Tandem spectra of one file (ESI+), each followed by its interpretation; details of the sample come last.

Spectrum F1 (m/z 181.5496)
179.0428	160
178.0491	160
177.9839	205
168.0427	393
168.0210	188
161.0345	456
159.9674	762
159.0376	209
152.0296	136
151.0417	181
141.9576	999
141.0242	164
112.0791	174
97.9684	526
Likely inorganic or metal-containing ion. This scan alone may not settle the call. (p = 0.78). Elutes at 1.1 min.

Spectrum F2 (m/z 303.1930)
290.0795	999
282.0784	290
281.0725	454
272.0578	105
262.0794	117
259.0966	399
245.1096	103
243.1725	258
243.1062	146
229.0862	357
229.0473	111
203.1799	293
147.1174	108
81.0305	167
Precursor loses C2H4O2 to 243.1725. Low-mass fragments fit 147.1174 C11H15+. Elutes at 1.1 min.

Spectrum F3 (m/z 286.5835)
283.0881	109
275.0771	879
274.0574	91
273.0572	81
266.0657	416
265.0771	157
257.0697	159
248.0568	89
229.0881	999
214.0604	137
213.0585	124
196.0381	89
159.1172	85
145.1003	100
Unassigned. Elutes at 1.1 min.

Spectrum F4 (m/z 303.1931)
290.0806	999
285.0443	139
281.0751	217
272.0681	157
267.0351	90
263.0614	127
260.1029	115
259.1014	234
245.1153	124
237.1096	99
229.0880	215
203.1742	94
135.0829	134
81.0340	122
Low-mass fragments fit 81.0340 C5H5O+. Elutes at 1.1 min.

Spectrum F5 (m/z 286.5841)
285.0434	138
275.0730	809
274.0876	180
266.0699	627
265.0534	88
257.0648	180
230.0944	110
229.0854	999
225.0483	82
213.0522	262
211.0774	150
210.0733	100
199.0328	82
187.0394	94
No annotation. Elutes at 1.1 min.

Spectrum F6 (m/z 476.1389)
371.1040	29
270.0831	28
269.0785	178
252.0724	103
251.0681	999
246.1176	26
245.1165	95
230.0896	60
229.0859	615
No confident match or formula. Elutes at 1.2 min.

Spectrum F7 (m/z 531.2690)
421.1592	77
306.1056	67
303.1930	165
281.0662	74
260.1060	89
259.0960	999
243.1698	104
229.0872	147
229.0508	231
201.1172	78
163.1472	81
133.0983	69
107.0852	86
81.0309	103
Low-mass fragments fit 163.1472 C12H19+, 107.0852 C8H11+. Elutes at 1.2 min.

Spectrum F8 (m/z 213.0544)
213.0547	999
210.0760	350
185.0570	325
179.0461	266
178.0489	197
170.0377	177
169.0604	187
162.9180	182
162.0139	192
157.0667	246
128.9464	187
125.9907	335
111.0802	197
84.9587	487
Tentative composition C13H9O3+. The call may need more than this one scan. Some main peaks are unassigned, so the spectrum may be mixed. Elutes at 1.2 min.

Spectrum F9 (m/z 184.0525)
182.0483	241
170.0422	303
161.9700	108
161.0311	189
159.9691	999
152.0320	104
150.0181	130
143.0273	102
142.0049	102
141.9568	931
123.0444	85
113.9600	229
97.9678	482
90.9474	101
Precursor loses C3H6 to 142.0049. Elutes at 1.3 min.

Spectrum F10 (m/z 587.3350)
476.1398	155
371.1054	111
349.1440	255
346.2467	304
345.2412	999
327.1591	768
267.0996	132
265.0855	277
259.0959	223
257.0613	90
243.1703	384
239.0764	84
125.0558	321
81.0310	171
Likely formula C35H48O6 ([M+Na]+, ion C35H48NaO6+). (p = 0.84). Elutes at 1.3 min.
Peak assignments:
81.0310 = C3H6NaO+
259.0959 = C15H15O4+
265.0855 = C17H13O3+
267.0996 = C15H16NaO3+
327.1591 = C20H23O4+
349.1440 = C22H21O4+

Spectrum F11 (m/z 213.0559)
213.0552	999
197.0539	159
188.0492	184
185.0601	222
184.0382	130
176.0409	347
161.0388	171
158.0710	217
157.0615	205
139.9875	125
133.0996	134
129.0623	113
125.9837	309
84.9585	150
Precursor loses CO to 185.0601, SO3 to 133.0996. Elutes at 1.3 min.

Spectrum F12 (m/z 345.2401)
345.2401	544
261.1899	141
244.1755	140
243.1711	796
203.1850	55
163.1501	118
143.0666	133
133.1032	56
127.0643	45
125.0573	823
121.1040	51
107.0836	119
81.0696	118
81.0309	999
Likely formula C20H34O3 ([M+Na]+, ion C20H34NaO3+). (p = 0.83). Elutes at 1.4 min.
Structure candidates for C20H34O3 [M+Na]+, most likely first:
CC(C)CC(=O)OC1CC2(C)OC(C)(C)C1CC1C(C)CCC12 (11%)
CC1=CCC2(C)CCC(O)(C(C)C)C2C(OC(=O)CC(C)C)C1 (5%)
CCC(C)C(=O)OC(C)(C)C12CC3CC(C1)C(C(C)(C)O)(C3)C2 (4%)
not listed (80%)
Peak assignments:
81.0309 = C3H6NaO+
81.0696 = C6H9+
125.0573 = C5H10NaO2+
243.1711 = C15H24NaO+
345.2401 = precursor

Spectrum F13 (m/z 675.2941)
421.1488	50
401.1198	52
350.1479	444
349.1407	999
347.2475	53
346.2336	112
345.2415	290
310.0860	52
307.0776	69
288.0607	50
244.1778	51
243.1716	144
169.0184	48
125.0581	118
Tentative composition C40H44NaO8+. This ion alone may not settle the call. (p = 0.52). Elutes at 1.4 min.
Peak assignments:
125.0581 = C5H10NaO2+
243.1716 = C15H24NaO+
307.0776 = C13H16NaO7+
349.1407 = C20H22NaO4+
350.1479 = C20H23NaO4+•
401.1198 = C19H22NaO8+

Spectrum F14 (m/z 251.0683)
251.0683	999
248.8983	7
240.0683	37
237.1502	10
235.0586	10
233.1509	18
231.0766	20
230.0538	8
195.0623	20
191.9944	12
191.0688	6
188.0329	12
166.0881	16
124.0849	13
Tentative composition C14H12NaO3+. This scan alone may not settle the call. Elutes at 1.4 min.

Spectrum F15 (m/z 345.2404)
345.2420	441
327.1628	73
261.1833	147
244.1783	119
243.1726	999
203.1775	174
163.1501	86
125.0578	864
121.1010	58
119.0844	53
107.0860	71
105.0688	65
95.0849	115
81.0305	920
Likely formula C20H34O3 ([M+Na]+, ion C20H34NaO3+). (p = 0.83). Elutes at 1.4 min.
Structure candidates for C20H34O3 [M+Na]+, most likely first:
CC(C)CC(=O)OC1CC2(C)OC(C)(C)C1CC1C(C)CCC12 (11%)
CC1=CCC2(C)CCC(O)(C(C)C)C2C(OC(=O)CC(C)C)C1 (5%)
CCC(C)C(=O)OC(C)(C)C12CC3CC(C1)C(C(C)(C)O)(C3)C2 (4%)
not listed (80%)
Peak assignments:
81.0305 = C3H6NaO+
95.0849 = C7H11+
107.0860 = C8H11+
121.1010 = C9H13+
125.0578 = C5H10NaO2+
243.1726 = C15H24NaO+
345.2420 = precursor

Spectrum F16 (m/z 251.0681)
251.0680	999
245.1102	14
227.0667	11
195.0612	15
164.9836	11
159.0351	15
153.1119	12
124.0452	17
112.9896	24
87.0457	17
Tentative composition C14H12NaO3+. This scan alone may not settle the call. Elutes at 1.4 min.

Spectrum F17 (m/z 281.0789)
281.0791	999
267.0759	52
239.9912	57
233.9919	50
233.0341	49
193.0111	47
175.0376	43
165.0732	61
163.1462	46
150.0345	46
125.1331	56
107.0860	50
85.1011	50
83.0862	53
Tentative composition C15H14NaO4+. This scan alone may not settle the call. Elutes at 1.4 min.

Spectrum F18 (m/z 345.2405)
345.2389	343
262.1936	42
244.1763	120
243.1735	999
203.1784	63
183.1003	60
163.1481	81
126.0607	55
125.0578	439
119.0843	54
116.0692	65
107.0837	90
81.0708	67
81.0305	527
Likely formula C20H34O3 ([M+Na]+, ion C20H34NaO3+). (p = 0.83). Elutes at 1.4 min.
Structure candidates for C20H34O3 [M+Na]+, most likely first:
CC(C)CC(=O)OC1CC2(C)OC(C)(C)C1CC1C(C)CCC12 (11%)
CC1=CCC2(C)CCC(O)(C(C)C)C2C(OC(=O)CC(C)C)C1 (5%)
CCC(C)C(=O)OC(C)(C)C12CC3CC(C1)C(C(C)(C)O)(C3)C2 (4%)
not listed (80%)
Peak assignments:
81.0305 = C3H6NaO+
81.0708 = C6H9+
125.0578 = C5H10NaO2+
163.1481 = C12H19+
203.1784 = C15H23+
243.1735 = C17H23O+
345.2389 = precursor

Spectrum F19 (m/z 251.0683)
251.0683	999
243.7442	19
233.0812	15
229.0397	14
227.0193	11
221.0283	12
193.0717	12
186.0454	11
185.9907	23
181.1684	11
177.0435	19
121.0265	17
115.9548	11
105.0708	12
Tentative composition C14H12NaO3+. This scan alone may not settle the call. Elutes at 1.4 min.

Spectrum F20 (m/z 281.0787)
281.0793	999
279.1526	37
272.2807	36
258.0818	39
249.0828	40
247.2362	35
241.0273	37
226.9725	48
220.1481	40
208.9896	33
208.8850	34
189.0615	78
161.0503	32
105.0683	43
Tentative composition C15H14NaO4+. This scan alone may not settle the call. Elutes at 1.4 min.

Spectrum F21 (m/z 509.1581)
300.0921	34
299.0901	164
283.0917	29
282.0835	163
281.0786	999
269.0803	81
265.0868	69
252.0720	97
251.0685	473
Ranked ion formulas (unconfirmed): C23H29N2O9S+ 0.09. Elutes at 1.4 min.

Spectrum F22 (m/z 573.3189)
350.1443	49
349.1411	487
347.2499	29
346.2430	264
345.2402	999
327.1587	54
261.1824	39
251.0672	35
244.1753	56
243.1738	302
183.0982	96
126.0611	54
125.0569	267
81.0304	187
Tentative composition C34H46NaO6+. (p = 0.57). Elutes at 1.5 min.
Peak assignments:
81.0304 = C3H6NaO+
125.0569 = C5H10NaO2+
183.0982 = C8H16NaO3+
243.1738 = C17H23O+
327.1587 = C20H23O4+
345.2402 = C20H34NaO3+
349.1411 = C20H22NaO4+

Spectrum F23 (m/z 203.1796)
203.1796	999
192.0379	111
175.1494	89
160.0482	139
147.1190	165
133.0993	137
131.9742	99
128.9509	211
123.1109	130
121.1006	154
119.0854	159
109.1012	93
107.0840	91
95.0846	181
Composition C15H23+; not identified further. Elutes at 1.5 min.

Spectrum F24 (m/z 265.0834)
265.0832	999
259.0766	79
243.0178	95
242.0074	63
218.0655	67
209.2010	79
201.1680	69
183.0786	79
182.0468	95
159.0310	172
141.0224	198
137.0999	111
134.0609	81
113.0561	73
Composition C15H14NaO3+; not identified further. This ion alone may not settle the call. Elutes at 1.5 min.

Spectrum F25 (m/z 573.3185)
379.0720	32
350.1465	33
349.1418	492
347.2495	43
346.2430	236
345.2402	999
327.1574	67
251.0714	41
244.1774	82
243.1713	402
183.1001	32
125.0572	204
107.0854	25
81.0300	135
Tentative composition C34H46NaO6+. (p = 0.57). Elutes at 1.5 min.
Peak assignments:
125.0572 = C5H10NaO2+
243.1713 = C15H24NaO+
251.0714 = C16H11O3+
345.2402 = C20H34NaO3+

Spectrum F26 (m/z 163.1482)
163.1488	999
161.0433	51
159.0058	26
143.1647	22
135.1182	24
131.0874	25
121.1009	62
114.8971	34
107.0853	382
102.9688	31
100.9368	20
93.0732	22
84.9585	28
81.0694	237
Composition C12H19+; not identified further. This scan alone may not settle the call. (p = 0.98). Elutes at 1.5 min.
Peak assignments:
81.0694 = C6H9+ (loss of C6H10)
107.0853 = C8H11+ (loss of C4H8)
121.1009 = C9H13+ (loss of C3H6)
163.1488 = precursor

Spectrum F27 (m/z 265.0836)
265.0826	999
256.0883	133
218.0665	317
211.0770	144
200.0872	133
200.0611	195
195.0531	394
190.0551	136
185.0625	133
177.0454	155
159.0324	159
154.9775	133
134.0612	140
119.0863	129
Composition C15H14NaO3+; not identified further. This ion alone may not settle the call. Some main peaks are unassigned, so the spectrum may be mixed. Elutes at 1.5 min.

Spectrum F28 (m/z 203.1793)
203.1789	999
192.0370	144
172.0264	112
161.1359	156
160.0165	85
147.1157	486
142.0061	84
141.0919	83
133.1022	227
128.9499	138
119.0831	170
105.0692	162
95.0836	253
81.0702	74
Composition C15H23+; not identified further. Elutes at 1.5 min.

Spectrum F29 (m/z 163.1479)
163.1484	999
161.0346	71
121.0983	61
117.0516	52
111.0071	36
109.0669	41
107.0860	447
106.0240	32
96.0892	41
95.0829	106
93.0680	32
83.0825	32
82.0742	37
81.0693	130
Composition C12H19+; not identified further. This scan alone may not settle the call. (p = 0.98). Elutes at 1.5 min.
Peak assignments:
81.0693 = C6H9+ (loss of C6H10)
107.0860 = C8H11+ (loss of C4H8)
163.1484 = precursor

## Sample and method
MS platform: maXis 4G
Method: maXis 4G LC-MS
Run type: blank
Project: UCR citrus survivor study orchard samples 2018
